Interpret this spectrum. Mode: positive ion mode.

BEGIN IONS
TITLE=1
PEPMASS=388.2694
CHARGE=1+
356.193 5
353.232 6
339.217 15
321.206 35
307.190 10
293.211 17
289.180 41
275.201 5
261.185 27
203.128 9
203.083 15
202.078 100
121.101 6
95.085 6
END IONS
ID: Best ion formula, uncertain: C20H38NO6+. (p = 0.56). Elutes at 9.3 min.
Assigned peaks: 95.085: C7H11+ | 121.101: C9H13+ | 203.128: C10H19O4+ | 261.185: C17H25O2+ | 275.201: C18H27O2+ | 289.180: C18H25O3+ loss of C2H13NO3 | 293.211: C18H29O3+ loss of C2H9NO3 | 307.190: C18H27O4+ loss of C2H11NO2 | 321.206: C19H29O4+ loss of CH9NO2 | 339.217: C19H31O5+ loss of CH7NO | 353.232: C20H33O5+ loss of H2O + NH3

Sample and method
Listed for the study as a whole: Synechococcus, environmental samples
Acquired on: Orbitrap Exploris 480
Method: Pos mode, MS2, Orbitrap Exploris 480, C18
Material: marine DOM extract only
Study: DOM Interlab Ring Trial LCMS - Lab 26
